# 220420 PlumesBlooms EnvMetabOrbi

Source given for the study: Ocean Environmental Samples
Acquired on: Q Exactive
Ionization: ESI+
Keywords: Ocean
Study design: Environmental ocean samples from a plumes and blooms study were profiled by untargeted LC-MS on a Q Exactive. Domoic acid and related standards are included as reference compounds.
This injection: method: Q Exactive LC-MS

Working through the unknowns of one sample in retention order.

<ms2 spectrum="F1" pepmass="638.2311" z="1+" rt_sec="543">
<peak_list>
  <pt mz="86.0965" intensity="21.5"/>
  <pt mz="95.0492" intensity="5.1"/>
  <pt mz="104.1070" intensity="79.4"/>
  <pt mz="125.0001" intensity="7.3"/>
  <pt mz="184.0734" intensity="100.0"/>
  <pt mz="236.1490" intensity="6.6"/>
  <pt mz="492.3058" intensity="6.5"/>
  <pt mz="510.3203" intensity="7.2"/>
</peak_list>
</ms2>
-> Low-mass fragments fit 104.1070 C5H14NO+, 95.0492 C6H7O+, 86.0965 C5H12N+.

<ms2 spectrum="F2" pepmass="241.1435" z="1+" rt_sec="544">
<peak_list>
  <pt mz="79.0544" intensity="8.4" label="C6H7+"/>
  <pt mz="81.0700" intensity="12.6" label="C6H9+"/>
  <pt mz="83.0493" intensity="24.1" label="C5H7O+"/>
  <pt mz="91.0542" intensity="5.7" label="C7H7+"/>
  <pt mz="93.0699" intensity="16.1" label="C7H9+"/>
  <pt mz="95.0855" intensity="11.1" label="C7H11+"/>
  <pt mz="97.0648" intensity="10.5" label="C6H9O+"/>
  <pt mz="107.0855" intensity="14.6" label="C8H11+"/>
  <pt mz="109.1012" intensity="20.7" label="C8H13+"/>
  <pt mz="111.0441" intensity="87.3" label="C6H7O2+"/>
  <pt mz="111.0804" intensity="23.7" label="C7H11O+"/>
  <pt mz="115.0390" intensity="9.4" label="C5H7O3+"/>
  <pt mz="119.0856" intensity="9.1" label="C9H11+"/>
  <pt mz="121.1012" intensity="21.3" label="C9H13+"/>
  <pt mz="131.0856" intensity="11.1" label="C10H11+"/>
  <pt mz="135.1168" intensity="37.8" label="C10H15+"/>
  <pt mz="145.1012" intensity="24.4" label="C11H13+"/>
  <pt mz="147.1168" intensity="14.2" label="C11H15+"/>
  <pt mz="149.0961" intensity="10.5" label="C10H13O+"/>
  <pt mz="153.1274" intensity="74.1" label="C10H17O+"/>
  <pt mz="163.1118" intensity="90.0" label="C11H15O+"/>
  <pt mz="173.0961" intensity="19.8" label="C12H13O+"/>
  <pt mz="181.1223" intensity="100.0" label="C11H17O2+"/>
  <pt mz="187.1481" intensity="6.1"/>
  <pt mz="191.1066" intensity="83.9" label="C12H15O2+"/>
  <pt mz="209.1172" intensity="38.8" label="C12H17O3+"/>
  <pt mz="223.1692" intensity="12.4"/>
  <pt mz="227.1278" intensity="62.9" label="C12H19O4+"/>
</peak_list>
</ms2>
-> C13H21O4+; most likely C13H20O4 as [M+H]+. No structure assigned. (p = 0.72).
Ranked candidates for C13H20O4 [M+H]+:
- methyl 7-(3-hydroxy-5-oxocyclopenten-1-yl)heptanoate, COC(=O)CCCCCCC1=CC(O)CC1=O 0.09
- methyl 7-(2,5-dioxocyclopentyl)heptanoate, COC(=O)CCCCCCC1C(=O)CCC1=O 0.09
- methyl 7-(2-methyl-5-oxo-2H-furan-4-yl)heptanoate, COC(=O)CCCCCCC1=CC(C)OC1=O 0.04
- methyl 7-(4-hydroxy-5-oxocyclopenten-1-yl)heptanoate, COC(=O)CCCCCCC1=CCC(O)C1=O 0.04
- none of these 0.74

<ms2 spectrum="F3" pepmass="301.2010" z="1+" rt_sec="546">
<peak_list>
  <pt mz="81.0701" intensity="24.7" label="C6H9+"/>
  <pt mz="93.0699" intensity="17.3" label="C7H9+"/>
  <pt mz="95.0856" intensity="25.9" label="C7H11+"/>
  <pt mz="97.0648" intensity="15.3" label="C6H9O+"/>
  <pt mz="107.0856" intensity="17.1" label="C8H11+"/>
  <pt mz="109.1012" intensity="16.9" label="C8H13+"/>
  <pt mz="113.0597" intensity="19.2" label="C6H9O2+"/>
  <pt mz="119.0856" intensity="13.7" label="C9H11+"/>
  <pt mz="121.1011" intensity="22.1" label="C9H13+"/>
  <pt mz="125.0596" intensity="13.3" label="C7H9O2+"/>
  <pt mz="131.0854" intensity="16.1" label="C10H11+"/>
  <pt mz="133.1013" intensity="11.6" label="C10H13+"/>
  <pt mz="135.0805" intensity="13.2" label="C9H11O+"/>
  <pt mz="145.1012" intensity="18.0" label="C11H13+"/>
  <pt mz="149.0961" intensity="14.5" label="C10H13O+"/>
  <pt mz="181.1586" intensity="49.6" label="C12H21O+"/>
  <pt mz="187.1480" intensity="13.4" label="C14H19+"/>
  <pt mz="191.1068" intensity="11.2"/>
  <pt mz="209.1326" intensity="11.3"/>
  <pt mz="213.1275" intensity="12.9" label="C15H17O+"/>
  <pt mz="223.1685" intensity="23.0" label="C14H23O2+"/>
  <pt mz="233.1534" intensity="13.2" label="C15H21O2+"/>
  <pt mz="241.1228" intensity="12.5"/>
  <pt mz="251.1643" intensity="66.1" label="C15H23O3+"/>
  <pt mz="255.1393" intensity="12.2"/>
  <pt mz="269.1752" intensity="100.0" label="C15H25O4+"/>
  <pt mz="283.1328" intensity="14.9"/>
  <pt mz="283.1688" intensity="17.3"/>
</peak_list>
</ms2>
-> C16H29O5+; most likely C16H28O5 as [M+H]+. No structure assigned. (p = 0.88)

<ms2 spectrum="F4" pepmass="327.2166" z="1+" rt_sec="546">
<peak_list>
  <pt mz="81.0701" intensity="50.4" label="C6H9+"/>
  <pt mz="93.0700" intensity="46.5" label="C7H9+"/>
  <pt mz="95.0856" intensity="55.9" label="C7H11+"/>
  <pt mz="97.0107" intensity="37.0"/>
  <pt mz="107.0855" intensity="41.8" label="C8H11+"/>
  <pt mz="117.0699" intensity="50.9" label="C9H9+"/>
  <pt mz="119.0856" intensity="35.4" label="C9H11+"/>
  <pt mz="121.1012" intensity="92.2" label="C9H13+"/>
  <pt mz="123.0441" intensity="32.2" label="C7H7O2+"/>
  <pt mz="123.0803" intensity="31.2" label="C8H11O+"/>
  <pt mz="129.0547" intensity="33.3" label="C6H9O3+"/>
  <pt mz="131.0856" intensity="56.6" label="C10H11+"/>
  <pt mz="133.1012" intensity="32.3" label="C10H13+"/>
  <pt mz="139.1118" intensity="72.5" label="C9H15O+"/>
  <pt mz="149.0961" intensity="37.3" label="C10H13O+"/>
  <pt mz="157.1013" intensity="35.6" label="C12H13+"/>
  <pt mz="183.1014" intensity="41.0" label="C10H15O3+"/>
  <pt mz="193.0858" intensity="40.9"/>
  <pt mz="199.1484" intensity="38.5" label="C15H19+"/>
  <pt mz="217.1223" intensity="37.6"/>
  <pt mz="217.1432" intensity="36.2" label="C11H21O4+"/>
  <pt mz="217.1591" intensity="42.7" label="C15H21O+"/>
  <pt mz="235.1692" intensity="48.9" label="C15H23O2+"/>
  <pt mz="245.1538" intensity="54.9" label="C16H21O2+"/>
  <pt mz="263.1643" intensity="100.0" label="C16H23O3+"/>
  <pt mz="277.1798" intensity="66.7" label="C17H25O3+"/>
  <pt mz="291.1954" intensity="31.8" label="C18H27O3+"/>
  <pt mz="292.1632" intensity="57.2"/>
</peak_list>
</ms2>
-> Best ion formula, uncertain: C18H31O5+. (p = 0.57).
Ranked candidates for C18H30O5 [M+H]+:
- CCC=C(C)C=CCCCC1(OC)CC(C)C(CC(=O)O)OO1 0.19
- CCC=C(C)C=CCCCC1(OC)CCC(C(C)C(=O)O)OO1 0.06
- CC=CC=CCCCCCC1(OC)CC(C)C(CC(=O)O)OO1 0.04
- none of these 0.71

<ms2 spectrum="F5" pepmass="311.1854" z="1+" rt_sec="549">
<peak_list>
  <pt mz="153.0546" intensity="8.7" label="C8H9O3+"/>
  <pt mz="181.0494" intensity="4.7" label="C9H9O4+"/>
  <pt mz="191.1066" intensity="4.5" label="C12H15O2+"/>
  <pt mz="209.1171" intensity="100.0" label="C12H17O3+"/>
  <pt mz="237.1121" intensity="84.3" label="C13H17O4+"/>
  <pt mz="255.1226" intensity="16.1" label="C13H19O5+"/>
  <pt mz="293.1747" intensity="7.4" label="C17H25O4+"/>
  <pt mz="311.1852" intensity="6.6" label="precursor"/>
</peak_list>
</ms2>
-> C17H27O5+; most likely C17H26O5 as [M+H]+. No structure assigned. (p = 0.83)

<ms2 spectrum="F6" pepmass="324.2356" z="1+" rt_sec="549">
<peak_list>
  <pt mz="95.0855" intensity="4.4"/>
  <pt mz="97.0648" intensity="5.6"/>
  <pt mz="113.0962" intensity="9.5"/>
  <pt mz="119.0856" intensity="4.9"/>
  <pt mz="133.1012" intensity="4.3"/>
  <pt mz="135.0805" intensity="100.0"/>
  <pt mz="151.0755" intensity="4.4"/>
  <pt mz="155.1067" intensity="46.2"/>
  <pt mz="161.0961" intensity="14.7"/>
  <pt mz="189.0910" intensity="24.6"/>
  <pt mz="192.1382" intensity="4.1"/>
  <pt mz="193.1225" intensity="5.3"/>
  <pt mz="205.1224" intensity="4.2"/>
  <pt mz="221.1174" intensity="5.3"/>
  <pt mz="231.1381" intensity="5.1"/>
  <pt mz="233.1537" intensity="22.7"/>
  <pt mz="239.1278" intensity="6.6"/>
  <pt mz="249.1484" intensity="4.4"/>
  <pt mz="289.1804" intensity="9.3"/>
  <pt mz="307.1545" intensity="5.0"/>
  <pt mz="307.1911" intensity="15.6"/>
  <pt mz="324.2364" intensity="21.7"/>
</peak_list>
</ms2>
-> Low-mass fragments fit 135.0805 C9H11O+, 113.0962 C7H13O+, 97.0648 C6H9O+.

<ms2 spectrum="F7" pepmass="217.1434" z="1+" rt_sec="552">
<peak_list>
  <pt mz="79.0545" intensity="8.9" label="C6H7+"/>
  <pt mz="81.0701" intensity="5.5" label="C6H9+"/>
  <pt mz="83.0857" intensity="15.7" label="C6H11+"/>
  <pt mz="93.0700" intensity="7.8" label="C7H9+"/>
  <pt mz="97.1012" intensity="71.2" label="C7H13+"/>
  <pt mz="107.0856" intensity="31.1" label="C8H11+"/>
  <pt mz="111.0804" intensity="4.5" label="C7H11O+"/>
  <pt mz="125.0961" intensity="100.0" label="C8H13O+"/>
  <pt mz="135.0805" intensity="24.5" label="C9H11O+"/>
  <pt mz="143.0704" intensity="5.4" label="C7H11O3+"/>
  <pt mz="153.0910" intensity="19.8" label="C9H13O2+"/>
  <pt mz="157.1224" intensity="8.5" label="C9H17O2+ (piece *CCCCCCCC(=O)OC)"/>
  <pt mz="171.1016" intensity="4.1" label="C9H15O3+"/>
  <pt mz="171.1170" intensity="4.7"/>
  <pt mz="185.1172" intensity="8.3" label="C10H17O3+"/>
  <pt mz="203.1278" intensity="55.4" label="C10H19O4+"/>
</peak_list>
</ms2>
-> [M+H]+ of C11H20O4, probably Dimethyl azelate, COC(=O)CCCCCCCC(=O)OC. (p = 0.71).
Ranked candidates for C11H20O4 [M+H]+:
- Dimethyl azelate, COC(=O)CCCCCCCC(=O)OC 0.71
- 10-Methoxy-10-oxodecanoic acid, COC(=O)CCCCCCCCC(=O)O 0.04
- none of these 0.25

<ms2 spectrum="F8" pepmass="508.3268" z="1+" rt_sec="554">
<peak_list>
  <pt mz="104.1069" intensity="100.0" label="C5H14NO+"/>
  <pt mz="132.1019" intensity="20.1" label="C6H14NO2+"/>
  <pt mz="508.3268" intensity="60.8" label="precursor"/>
</peak_list>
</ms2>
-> [M+H]+ of C28H45NO7; probably CCC=CCC=CCC=CCC=CCC=CCC(=O)OCC(O)COC(OCC[N+](C)(C)C)C(=O)[O-] or a near isomer. (p = 0.71).
Ranked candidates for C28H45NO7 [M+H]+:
- CCC=CCC=CCC=CCC=CCC=CCC(=O)OCC(O)COC(OCC[N+](C)(C)C)C(=O)[O-] 0.71
- none of these 0.29
